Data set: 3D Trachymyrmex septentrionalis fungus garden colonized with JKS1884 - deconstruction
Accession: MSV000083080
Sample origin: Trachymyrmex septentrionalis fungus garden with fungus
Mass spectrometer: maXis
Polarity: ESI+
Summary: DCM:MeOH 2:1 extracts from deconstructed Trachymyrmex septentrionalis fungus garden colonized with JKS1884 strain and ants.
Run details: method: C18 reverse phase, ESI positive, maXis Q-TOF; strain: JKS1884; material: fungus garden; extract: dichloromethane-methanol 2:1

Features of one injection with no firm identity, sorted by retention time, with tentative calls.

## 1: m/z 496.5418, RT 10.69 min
    300.325 / 1.000 C19H42NO+ (loss of C14H28)
    494.568 / 0.292
    282.311 / 0.214
    494.529 / 0.153
    301.331 / 0.151
    99.083 / 0.053
    384.421 / 0.053 C25H54NO+ (loss of C8H16)
    356.386 / 0.046
    144.134 / 0.045
    149.099 / 0.044
    338.385 / 0.044
    254.285 / 0.040 C17H36N+
    436.492 / 0.039
Assignment: Ion formula probably C33H70NO+. A better scan would help confirm this. Estimated probability 0.77.

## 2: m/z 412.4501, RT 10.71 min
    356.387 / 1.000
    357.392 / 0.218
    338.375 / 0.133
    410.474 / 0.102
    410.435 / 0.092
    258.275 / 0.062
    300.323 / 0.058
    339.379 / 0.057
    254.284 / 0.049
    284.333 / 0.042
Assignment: Ion formula C27H58NO+; adduct and structure open. A better scan would help confirm this.

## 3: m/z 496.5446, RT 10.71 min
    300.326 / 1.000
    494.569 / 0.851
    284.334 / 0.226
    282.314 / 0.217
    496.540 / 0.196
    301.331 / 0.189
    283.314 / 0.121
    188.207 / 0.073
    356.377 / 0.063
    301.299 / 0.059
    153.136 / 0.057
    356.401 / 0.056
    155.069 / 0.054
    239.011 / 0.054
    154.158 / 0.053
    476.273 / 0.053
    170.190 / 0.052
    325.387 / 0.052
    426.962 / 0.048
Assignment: Ion formula probably C33H70NO+. A better scan would help confirm this.

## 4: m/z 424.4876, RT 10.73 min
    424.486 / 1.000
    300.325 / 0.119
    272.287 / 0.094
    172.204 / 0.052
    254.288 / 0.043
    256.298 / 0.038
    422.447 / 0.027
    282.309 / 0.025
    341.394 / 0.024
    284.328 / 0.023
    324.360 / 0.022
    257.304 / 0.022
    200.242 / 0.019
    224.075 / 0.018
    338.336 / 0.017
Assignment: Ion formula probably C29H62N+. A better scan would help confirm this.

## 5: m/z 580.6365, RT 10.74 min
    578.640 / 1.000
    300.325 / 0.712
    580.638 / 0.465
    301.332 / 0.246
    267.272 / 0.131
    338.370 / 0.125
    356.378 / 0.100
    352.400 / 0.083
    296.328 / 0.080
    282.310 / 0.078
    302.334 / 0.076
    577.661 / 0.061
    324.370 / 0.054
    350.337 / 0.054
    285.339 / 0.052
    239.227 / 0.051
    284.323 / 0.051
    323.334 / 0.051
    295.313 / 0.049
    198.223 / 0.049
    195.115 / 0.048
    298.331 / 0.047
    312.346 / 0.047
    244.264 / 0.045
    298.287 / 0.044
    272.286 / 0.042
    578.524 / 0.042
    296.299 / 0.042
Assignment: Ion formula probably C39H82NO+. A better scan would help confirm this.

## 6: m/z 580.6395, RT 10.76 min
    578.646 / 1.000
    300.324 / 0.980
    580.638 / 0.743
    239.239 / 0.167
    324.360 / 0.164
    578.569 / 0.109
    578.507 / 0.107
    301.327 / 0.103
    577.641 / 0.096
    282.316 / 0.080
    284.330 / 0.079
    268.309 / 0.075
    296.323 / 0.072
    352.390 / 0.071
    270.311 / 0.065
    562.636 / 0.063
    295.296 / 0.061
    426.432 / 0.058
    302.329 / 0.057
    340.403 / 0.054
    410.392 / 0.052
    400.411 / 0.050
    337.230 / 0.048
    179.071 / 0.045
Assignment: Ion formula C39H82NO+; adduct and structure open. A better scan would help confirm this.

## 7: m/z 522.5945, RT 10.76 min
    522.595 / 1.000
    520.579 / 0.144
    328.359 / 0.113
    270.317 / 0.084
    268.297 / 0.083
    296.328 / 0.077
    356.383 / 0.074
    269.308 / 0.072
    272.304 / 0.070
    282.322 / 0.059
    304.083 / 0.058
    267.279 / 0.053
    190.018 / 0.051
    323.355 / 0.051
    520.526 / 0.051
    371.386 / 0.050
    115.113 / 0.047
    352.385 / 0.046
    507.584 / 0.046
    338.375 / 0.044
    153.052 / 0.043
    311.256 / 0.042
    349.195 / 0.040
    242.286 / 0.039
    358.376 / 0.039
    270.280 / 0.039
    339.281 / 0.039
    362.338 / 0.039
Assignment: Ion formula probably C36H76N+. A better scan would help confirm this.

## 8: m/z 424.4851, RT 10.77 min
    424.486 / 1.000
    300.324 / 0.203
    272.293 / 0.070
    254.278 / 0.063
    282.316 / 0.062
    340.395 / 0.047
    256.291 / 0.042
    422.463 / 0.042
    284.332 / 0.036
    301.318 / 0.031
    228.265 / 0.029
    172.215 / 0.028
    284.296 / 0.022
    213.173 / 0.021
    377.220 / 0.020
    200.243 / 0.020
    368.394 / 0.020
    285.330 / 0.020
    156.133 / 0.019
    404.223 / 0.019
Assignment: Ion formula probably C29H62N+. A better scan would help confirm this.

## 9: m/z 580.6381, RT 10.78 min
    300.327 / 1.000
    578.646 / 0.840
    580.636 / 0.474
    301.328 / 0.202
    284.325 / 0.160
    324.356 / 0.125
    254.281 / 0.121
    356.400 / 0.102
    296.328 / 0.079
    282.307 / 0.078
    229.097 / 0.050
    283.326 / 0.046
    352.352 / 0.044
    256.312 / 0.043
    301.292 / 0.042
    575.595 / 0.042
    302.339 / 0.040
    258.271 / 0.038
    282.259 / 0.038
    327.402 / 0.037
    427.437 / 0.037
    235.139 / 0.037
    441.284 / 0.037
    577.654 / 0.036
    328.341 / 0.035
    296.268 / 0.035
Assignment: Ion formula C39H82NO+; adduct and structure open. A better scan would help confirm this.

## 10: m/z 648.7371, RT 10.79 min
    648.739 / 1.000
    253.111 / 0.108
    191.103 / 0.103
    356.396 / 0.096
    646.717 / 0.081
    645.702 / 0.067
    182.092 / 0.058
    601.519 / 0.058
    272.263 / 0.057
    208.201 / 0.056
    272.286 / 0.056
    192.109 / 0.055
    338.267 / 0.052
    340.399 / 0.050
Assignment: Ion formula probably C45H94N+. A better scan would help confirm this.

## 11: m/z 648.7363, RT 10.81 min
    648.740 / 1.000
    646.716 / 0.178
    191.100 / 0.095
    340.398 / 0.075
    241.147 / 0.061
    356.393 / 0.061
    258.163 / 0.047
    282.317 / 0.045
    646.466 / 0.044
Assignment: Ion formula probably C45H94N+. A better scan would help confirm this.

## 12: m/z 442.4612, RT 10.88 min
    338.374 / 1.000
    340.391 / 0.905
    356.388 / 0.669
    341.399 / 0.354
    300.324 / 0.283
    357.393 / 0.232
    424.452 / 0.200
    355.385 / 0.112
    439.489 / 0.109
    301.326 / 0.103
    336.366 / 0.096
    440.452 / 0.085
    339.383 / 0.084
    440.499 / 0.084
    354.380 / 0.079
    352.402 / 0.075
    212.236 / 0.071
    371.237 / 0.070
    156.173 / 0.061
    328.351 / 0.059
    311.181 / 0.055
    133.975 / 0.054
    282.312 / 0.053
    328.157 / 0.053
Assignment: Ion formula C28H60NO2+; adduct and structure open. A better scan would help confirm this.

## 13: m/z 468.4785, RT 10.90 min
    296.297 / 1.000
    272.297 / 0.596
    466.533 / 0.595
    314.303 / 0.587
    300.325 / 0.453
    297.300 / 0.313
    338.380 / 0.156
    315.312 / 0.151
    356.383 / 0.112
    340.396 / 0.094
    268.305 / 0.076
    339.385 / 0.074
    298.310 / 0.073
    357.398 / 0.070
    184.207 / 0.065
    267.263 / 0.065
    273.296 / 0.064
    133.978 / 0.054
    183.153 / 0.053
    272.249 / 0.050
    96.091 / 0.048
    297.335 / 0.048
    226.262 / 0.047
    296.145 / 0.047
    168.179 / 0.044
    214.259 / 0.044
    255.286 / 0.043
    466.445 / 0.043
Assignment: Ion formula probably C30H62NO2+. A better scan would help confirm this.

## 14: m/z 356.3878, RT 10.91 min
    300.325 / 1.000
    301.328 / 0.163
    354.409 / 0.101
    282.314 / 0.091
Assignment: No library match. Tentative formulas, best first: C23H50NO+ (score 0.68, explains 45%). Top candidate: [M+H]+ of C23H49NO. Losses from the precursor: C4H8 to 300.325.

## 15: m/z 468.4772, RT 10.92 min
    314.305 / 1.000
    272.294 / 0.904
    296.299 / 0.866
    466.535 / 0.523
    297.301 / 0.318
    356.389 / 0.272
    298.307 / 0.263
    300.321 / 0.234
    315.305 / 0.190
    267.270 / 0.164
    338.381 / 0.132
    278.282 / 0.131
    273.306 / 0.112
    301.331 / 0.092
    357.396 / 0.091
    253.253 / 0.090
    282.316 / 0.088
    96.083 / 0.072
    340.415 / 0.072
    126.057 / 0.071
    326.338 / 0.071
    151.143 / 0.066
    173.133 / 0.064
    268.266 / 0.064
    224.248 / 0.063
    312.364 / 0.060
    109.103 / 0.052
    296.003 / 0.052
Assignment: Ion formula probably C30H62NO2+. A better scan would help confirm this.

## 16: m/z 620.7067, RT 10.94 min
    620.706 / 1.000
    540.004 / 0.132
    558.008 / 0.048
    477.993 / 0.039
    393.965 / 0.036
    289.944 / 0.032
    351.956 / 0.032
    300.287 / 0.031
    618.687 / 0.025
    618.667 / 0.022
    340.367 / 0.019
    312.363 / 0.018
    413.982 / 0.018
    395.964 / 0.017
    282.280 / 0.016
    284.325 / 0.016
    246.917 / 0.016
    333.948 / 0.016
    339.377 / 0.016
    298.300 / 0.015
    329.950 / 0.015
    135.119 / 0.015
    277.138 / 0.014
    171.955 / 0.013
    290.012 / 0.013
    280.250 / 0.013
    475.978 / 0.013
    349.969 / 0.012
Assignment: Reads as inorganic or metal-containing ion. A better scan would help confirm this. Estimated probability 0.71.

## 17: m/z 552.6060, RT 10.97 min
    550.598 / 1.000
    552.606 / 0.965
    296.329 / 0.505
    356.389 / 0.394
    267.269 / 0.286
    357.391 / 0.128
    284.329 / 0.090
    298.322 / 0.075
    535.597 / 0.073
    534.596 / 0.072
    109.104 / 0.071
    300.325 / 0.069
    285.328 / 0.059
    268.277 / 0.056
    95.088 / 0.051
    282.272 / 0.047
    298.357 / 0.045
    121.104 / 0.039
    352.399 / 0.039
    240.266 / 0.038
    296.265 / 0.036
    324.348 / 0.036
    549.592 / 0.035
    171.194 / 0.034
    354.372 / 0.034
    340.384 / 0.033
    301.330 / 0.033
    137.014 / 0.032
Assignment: Ion formula C37H78NO+; adduct and structure open. A better scan would help confirm this.

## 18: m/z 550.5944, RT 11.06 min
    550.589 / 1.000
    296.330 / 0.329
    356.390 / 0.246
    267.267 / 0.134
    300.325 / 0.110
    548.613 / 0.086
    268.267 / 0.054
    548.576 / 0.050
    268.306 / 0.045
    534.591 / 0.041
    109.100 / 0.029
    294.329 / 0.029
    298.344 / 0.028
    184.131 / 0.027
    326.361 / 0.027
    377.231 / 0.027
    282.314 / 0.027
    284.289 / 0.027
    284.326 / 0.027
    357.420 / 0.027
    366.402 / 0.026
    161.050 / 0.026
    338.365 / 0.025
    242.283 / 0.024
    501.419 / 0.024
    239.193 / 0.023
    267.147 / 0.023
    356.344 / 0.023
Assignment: Ion formula probably C37H76NO+. A better scan would help confirm this.

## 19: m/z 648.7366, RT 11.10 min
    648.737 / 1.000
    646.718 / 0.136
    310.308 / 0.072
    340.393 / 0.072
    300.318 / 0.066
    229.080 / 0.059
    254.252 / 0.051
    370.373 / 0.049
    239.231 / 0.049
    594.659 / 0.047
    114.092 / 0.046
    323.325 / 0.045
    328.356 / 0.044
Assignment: Ion formula probably C45H94N+. A better scan would help confirm this.
